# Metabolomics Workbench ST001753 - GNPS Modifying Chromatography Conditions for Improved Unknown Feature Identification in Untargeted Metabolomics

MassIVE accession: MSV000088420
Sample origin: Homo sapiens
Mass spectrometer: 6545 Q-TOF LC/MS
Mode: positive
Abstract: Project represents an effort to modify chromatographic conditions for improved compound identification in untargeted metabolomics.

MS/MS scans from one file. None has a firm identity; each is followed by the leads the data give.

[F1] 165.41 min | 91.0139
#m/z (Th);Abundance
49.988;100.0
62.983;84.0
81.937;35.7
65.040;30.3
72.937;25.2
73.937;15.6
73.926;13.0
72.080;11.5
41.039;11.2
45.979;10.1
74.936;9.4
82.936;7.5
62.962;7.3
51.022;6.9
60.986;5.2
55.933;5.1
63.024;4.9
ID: Likely inorganic or metal-containing ion.

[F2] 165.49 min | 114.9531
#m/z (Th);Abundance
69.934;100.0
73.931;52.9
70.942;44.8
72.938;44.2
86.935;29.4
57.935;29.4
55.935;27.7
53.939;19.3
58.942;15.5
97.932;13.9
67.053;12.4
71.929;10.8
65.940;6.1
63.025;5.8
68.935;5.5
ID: Likely inorganic or metal-containing ion.

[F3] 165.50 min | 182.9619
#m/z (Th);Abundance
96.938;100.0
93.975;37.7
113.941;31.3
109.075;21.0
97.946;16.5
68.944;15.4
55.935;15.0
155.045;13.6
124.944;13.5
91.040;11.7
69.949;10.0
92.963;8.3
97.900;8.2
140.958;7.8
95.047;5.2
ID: Likely inorganic or metal-containing ion.

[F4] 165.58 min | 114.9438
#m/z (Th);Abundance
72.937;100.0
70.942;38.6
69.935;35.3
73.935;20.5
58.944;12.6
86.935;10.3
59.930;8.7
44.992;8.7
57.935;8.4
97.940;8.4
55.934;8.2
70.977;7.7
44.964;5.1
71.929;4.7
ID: Likely inorganic or metal-containing ion.

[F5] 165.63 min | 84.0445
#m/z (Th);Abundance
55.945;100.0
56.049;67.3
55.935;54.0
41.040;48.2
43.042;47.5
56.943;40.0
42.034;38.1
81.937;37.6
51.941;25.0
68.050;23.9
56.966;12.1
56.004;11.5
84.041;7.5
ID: Ion formula probably C4H6NO+. The call may need more than this one scan. Some main peaks are unassigned, so the spectrum may be mixed.

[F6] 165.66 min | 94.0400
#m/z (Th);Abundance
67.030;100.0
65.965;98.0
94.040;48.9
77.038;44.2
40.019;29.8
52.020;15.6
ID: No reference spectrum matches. Formula: undetermined. Losses from the precursor: HCN to 67.030. Low-mass fragments fit 77.038 C6H5+, 40.019 C2H2N+.

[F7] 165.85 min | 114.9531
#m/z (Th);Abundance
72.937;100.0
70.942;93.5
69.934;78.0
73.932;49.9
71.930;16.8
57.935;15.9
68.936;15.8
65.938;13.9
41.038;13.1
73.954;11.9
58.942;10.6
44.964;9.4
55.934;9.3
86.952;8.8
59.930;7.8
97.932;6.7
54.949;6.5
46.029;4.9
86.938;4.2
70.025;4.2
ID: Likely inorganic or metal-containing ion.

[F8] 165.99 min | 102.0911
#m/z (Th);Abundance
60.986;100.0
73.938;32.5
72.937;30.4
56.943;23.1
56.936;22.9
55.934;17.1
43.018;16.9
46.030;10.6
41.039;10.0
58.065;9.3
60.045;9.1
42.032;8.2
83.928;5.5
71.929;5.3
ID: Ion formula probably C5H12NO+. The call may need more than this one scan. Some main peaks are unassigned, so the spectrum may be mixed.

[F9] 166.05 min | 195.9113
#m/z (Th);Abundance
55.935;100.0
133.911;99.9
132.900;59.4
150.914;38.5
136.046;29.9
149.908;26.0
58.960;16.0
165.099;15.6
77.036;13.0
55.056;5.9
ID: Likely inorganic or metal-containing ion.

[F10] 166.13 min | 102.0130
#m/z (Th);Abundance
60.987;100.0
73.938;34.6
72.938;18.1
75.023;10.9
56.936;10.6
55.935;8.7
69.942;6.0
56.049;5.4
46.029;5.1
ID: Likely inorganic or metal-containing ion.

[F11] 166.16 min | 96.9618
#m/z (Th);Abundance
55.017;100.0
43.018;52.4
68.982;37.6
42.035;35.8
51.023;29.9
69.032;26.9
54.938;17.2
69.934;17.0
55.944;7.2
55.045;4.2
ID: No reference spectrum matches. Formula: undetermined.

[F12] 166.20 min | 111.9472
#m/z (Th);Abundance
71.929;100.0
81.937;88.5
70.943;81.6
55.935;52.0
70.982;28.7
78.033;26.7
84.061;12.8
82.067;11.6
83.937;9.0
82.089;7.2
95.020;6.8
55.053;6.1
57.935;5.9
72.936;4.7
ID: Likely inorganic or metal-containing ion.

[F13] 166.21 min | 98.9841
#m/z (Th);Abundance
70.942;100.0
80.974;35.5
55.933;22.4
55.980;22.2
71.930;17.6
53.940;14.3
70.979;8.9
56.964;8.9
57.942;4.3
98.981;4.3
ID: Likely inorganic or metal-containing ion.

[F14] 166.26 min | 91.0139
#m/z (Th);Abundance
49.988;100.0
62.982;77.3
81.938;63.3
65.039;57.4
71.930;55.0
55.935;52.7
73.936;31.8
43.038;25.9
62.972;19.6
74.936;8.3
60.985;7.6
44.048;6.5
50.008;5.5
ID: Likely inorganic or metal-containing ion.

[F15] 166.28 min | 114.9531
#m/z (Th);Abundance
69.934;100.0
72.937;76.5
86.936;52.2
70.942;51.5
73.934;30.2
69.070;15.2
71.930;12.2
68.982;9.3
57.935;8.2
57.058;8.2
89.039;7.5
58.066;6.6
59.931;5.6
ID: Likely inorganic or metal-containing ion.

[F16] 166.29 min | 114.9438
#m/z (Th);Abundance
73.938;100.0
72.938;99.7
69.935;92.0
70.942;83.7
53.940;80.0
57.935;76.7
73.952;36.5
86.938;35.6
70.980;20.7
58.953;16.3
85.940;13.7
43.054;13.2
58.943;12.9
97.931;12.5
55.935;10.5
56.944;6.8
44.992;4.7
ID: Likely inorganic or metal-containing ion.

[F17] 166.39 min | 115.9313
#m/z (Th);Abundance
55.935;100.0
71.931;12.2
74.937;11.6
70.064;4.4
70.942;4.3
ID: Likely inorganic or metal-containing ion.

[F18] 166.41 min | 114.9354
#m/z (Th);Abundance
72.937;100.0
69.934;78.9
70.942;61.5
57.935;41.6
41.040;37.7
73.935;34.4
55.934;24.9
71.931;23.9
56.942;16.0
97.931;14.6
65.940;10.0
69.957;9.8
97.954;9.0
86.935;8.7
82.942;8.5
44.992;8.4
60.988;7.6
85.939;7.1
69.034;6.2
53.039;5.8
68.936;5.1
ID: Likely inorganic or metal-containing ion.

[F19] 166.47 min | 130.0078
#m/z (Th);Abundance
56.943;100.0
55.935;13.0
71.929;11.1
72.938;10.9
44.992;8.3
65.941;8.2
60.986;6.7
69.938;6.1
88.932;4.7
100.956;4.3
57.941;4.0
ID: Likely inorganic or metal-containing ion.

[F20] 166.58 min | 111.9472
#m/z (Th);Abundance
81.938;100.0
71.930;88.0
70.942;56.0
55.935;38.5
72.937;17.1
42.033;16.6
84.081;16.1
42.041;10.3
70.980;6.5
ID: Likely inorganic or metal-containing ion.

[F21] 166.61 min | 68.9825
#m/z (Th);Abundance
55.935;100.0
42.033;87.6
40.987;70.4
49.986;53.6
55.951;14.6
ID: Likely inorganic or metal-containing ion.

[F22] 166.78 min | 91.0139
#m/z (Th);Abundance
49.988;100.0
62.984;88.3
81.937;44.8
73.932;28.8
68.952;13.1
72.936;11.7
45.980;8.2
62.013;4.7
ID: Likely inorganic or metal-containing ion.
